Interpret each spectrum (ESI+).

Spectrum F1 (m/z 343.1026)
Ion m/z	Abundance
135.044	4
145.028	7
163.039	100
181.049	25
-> Tentatively Caffeic acid hexoside, O=C(C=Cc1ccc(O)c(O)c1)OC1OC(CO)C(O)C(O)C1O or a related isomer (C15H18O9, [M+H]+). Class: Cinnamic acids and derivatives. Retention 1.3 min.
Candidates for C15H18O9 [M+H]+, with the chance of each: Caffeic acid hexoside, O=C(C=Cc1ccc(O)c(O)c1)OC1OC(CO)C(O)C(O)C1O 0.60; Caffeic acid 3-glucoside, O=C(O)C=Cc1ccc(O)c(OC2OC(CO)C(O)C(O)C2O)c1 0.04; other 0.36
Peaks: 135.044: C8H7O2+; 145.028: C9H5O2+; 163.039: C9H7O3+; 181.049: C9H9O4+

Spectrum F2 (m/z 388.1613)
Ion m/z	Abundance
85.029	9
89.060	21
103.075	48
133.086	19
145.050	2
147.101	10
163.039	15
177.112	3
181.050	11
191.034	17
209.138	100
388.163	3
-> Best ion formula, uncertain: C17H26NO9+. This ion alone may not settle the call. Retention 1.3 min.
Peaks: 85.029: C4H5O2+; 89.060: C4H9O2+; 103.075: C5H11O2+; 133.086: C6H13O3+; 147.101: C7H15O3+; 163.039: C9H7O3+; 181.050: C9H9O4+; 191.034: C10H7O4+; 209.138: C9H21O5+; 388.163: precursor

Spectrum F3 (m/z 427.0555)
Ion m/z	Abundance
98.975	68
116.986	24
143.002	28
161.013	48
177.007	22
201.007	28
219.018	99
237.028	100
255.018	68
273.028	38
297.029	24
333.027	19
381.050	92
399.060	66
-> Probably not a sample metabolite as such: calcium adduct ion, CaC13H22NO10Cl+. Retention 1.3 min.

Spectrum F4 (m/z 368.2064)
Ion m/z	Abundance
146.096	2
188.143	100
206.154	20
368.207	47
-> Ion C19H30NO6+, likely [M+H]+ of C19H29NO6; structure open. Retention 1.3 min.
Candidates for C19H29NO6 [M+H]+, with the chance of each: CC(C(OC1OC(CO)C(O)C(O)C1O)c1ccccc1)N1CCCC1 (in silico) 0.12; other 0.88
Peaks: 188.143: C13H18N+; 206.154: C13H20NO+; 368.207: precursor

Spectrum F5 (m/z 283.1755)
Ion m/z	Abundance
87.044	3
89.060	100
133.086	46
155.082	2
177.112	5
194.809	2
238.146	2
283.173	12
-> Likely Hexaethylene glycol, OCCOCCOCCOCCOCCOCCO (C12H26O7, [M+H]+). Class: Organooxygen compounds. Retention 1.6 min.
Candidates for C12H26O7 [M+H]+, with the chance of each: Hexaethylene glycol, OCCOCCOCCOCCOCCOCCO 0.83; other 0.17
Peaks: 89.060: C4H9O2+ from *CCOCCO; 133.086: C6H13O3+ from *CCOCCOCCO; 177.112: C8H17O4+ from *CCOCCOCCOCCO; 283.173: precursor

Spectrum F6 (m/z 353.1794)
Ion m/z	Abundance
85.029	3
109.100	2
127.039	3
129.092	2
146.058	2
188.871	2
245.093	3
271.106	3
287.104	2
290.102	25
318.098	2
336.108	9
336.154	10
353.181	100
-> The ion is C14H26N4NaO5+. This ion alone may not settle the call. Retention 1.6 min.

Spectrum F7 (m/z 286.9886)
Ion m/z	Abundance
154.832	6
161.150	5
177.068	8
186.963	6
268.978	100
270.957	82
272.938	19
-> Mass differences fit H2O to 268.978. Ranked ion formulas (unconfirmed): C10H8ClN2O4S+ (58% of fragment height). Retention 1.8 min.

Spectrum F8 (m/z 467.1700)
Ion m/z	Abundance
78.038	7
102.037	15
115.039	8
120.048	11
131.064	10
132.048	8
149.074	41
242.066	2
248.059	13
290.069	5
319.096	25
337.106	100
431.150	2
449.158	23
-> Mass differences fit H2O to 449.158. Fragments with one fitting formula: 115.039 C5H7O3+. Ranked ion formulas (unconfirmed): C18H31N2O10S+ (98% of fragment height). Retention 1.8 min.

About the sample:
Sample origin: Cucumis melo
MS platform: Q Exactive
Study design: Melon plants were inoculated with Pseudomonas strains (1606, 3610, or both) or Bacbacillus FZB42 and compared with uninoculated controls. Metabolites were profiled in roots, stems, leaves and soil to see how bacterization alters the metabolome.
Sample metadata: treatment: uninoculated control; material: leaf 1
Title: bacterized plants
Tags: Bacterized plants
Accession: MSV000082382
